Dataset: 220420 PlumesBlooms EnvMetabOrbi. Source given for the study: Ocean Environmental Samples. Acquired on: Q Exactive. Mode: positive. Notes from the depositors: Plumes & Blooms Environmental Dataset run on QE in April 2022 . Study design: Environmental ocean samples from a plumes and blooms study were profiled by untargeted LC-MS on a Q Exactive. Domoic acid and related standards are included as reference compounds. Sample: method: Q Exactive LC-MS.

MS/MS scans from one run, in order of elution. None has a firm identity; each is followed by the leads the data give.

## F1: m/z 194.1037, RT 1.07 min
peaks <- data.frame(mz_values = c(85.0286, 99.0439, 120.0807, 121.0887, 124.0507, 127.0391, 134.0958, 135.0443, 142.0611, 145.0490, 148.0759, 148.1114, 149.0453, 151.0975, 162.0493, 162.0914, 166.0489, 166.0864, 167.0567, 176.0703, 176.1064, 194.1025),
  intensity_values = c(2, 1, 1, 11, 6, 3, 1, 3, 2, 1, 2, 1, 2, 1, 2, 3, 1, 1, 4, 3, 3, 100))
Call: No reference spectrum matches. Formula: undetermined. Losses from the precursor: HNCO to 151.0975, C2H7N to 149.0453. Low-mass fragments fit 166.0864 C9H12NO2+, 124.0507 C5H6N3O+, 120.0807 C8H10N+.

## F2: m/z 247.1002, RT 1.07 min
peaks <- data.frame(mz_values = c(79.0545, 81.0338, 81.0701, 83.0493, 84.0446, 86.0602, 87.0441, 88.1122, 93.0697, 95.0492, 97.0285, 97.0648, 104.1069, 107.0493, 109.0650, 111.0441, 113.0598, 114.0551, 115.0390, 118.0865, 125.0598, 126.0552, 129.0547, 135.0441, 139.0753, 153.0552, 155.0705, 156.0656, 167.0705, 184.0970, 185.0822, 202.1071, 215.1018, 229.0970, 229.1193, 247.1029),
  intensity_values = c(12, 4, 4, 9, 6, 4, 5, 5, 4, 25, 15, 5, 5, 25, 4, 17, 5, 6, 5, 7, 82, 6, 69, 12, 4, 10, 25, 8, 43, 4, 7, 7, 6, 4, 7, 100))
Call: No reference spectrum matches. Formula candidates: C11H19O4S+ (74% of fragment height). Low-mass fragments fit 155.0705 C8H11O3+, 129.0547 C6H9O3+, 125.0598 C7H9O2+, 115.0390 C5H7O3+, 113.0598 C6H9O2+, 111.0441 C6H7O2+, 97.0648 C6H9O+, 97.0285 C5H5O2+, 95.0492 C6H7O+, 87.0441 C4H7O2+, 83.0493 C5H7O+, 81.0701 C6H9+, 81.0338 C5H5O+, 79.0545 C6H7+.

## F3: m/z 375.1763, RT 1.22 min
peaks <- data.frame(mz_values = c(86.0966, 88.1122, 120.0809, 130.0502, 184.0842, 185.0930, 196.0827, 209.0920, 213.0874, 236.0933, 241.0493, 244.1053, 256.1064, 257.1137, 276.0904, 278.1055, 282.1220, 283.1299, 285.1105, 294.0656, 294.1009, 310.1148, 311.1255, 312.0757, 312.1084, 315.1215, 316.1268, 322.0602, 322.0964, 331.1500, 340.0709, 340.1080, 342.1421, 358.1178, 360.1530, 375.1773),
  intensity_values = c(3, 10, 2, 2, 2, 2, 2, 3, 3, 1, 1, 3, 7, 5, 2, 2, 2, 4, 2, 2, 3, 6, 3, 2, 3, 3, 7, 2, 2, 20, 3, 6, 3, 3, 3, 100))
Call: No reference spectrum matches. Formula candidates: C16H27N2O8+ (68% of fragment height). Low-mass fragments fit 130.0502 C5H8NO3+, 120.0809 C8H10N+, 88.1122 C5H14N+, 86.0966 C5H12N+.

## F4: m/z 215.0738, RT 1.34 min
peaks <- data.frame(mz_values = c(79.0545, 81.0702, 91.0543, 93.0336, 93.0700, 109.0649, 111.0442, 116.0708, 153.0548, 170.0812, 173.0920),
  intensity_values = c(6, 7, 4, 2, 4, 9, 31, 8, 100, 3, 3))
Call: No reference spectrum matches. Formula candidates: C10H15O3S+ (76% of fragment height). If right, neutral C10H14O3S, [M+H]+. Assuming C10H15O3S+: fragments: 153.0548 C8H9O3+, 111.0442 C6H7O2+, 109.0649 C7H9O+, 93.0700 C7H9+, 81.0702 C6H9+, 79.0545 C6H7+.

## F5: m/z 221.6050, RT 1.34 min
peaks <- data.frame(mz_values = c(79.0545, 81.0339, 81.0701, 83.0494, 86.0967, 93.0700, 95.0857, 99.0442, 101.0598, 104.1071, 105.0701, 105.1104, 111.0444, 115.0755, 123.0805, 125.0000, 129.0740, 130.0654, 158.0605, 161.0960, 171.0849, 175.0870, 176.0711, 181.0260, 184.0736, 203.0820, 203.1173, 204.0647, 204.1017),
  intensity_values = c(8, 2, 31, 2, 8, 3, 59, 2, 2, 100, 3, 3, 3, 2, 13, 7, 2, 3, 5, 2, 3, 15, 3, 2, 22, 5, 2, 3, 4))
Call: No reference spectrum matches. Formula: undetermined.

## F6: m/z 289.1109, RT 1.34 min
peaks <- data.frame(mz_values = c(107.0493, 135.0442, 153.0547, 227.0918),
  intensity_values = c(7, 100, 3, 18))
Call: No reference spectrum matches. Formula candidates: C13H21O5S+ (90% of fragment height). If right, neutral C13H20O5S, [M+H]+. Assuming C13H21O5S+: assigned ions: 227.0918 C11H15O5+, 135.0442 C8H7O2+, 107.0493 C7H7O+.

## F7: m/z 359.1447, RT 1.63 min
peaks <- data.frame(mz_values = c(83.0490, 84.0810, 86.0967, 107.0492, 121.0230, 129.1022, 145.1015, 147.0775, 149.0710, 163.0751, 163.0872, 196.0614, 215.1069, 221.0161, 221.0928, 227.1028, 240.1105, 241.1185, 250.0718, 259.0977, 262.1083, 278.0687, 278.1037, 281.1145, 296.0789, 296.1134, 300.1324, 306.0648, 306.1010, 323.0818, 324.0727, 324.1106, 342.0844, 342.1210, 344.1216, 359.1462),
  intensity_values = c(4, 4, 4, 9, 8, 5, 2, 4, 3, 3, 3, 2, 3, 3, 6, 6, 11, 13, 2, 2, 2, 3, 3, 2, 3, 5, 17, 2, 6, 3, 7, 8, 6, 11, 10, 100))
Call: Best ion formula, uncertain: C15H23N2O8+. This ion alone may not settle the call.
Annotated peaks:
- 83.0490: C5H7O+
- 84.0810: C5H10N+
- 86.0967: C5H12N+
- 107.0492: C7H7O+
- 129.1022: C6H13N2O+
- 145.1015: C11H13+
- 147.0775: C5H11N2O3+
- 149.0710: C8H9N2O+
- 163.0751: C10H11O2+
- 163.0872: C9H11N2O+
- 196.0614: C9H10NO4+
- 215.1069: C14H15O2+
- 221.0161: C6H7NO8+•
- 221.0928: C11H13N2O3+
- 227.1028: C10H15N2O4+
- 240.1105: C11H16N2O4+•
- 241.1185: C11H17N2O4+
- 250.0718: C12H12NO5+
- 262.1083: C14H16NO4+ loss of CH7NO4
- 281.1145: C13H17N2O5+ loss of C2H6O3
- 296.1134: C14H18NO6+ loss of CH5NO2
- 300.1324: C13H20N2O6+•
- 344.1216: C14H20N2O8+•
- 359.1462: precursor

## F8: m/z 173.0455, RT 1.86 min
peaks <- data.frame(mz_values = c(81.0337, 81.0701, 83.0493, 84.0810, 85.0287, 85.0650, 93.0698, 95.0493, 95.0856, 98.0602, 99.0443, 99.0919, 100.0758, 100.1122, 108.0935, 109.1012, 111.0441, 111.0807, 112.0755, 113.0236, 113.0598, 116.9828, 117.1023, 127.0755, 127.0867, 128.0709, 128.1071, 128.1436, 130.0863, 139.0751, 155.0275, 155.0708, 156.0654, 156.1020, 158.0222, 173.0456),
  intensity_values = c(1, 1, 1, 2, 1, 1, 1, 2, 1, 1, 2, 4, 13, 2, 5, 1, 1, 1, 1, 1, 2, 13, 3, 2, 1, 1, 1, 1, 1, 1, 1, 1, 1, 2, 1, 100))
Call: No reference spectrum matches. Formula: undetermined. Losses from the precursor: C4H8 to 116.9828, C2H2O3 to 99.0443. Low-mass fragments fit 113.0598 C6H9O2+, 113.0236 C5H5O3+, 112.0755 C6H10NO+, 111.0441 C6H7O2+, 99.0443 C5H7O2+, 95.0493 C6H7O+, 85.0650 C5H9O+, 85.0287 C4H5O2+, 83.0493 C5H7O+, 81.0337 C5H5O+.
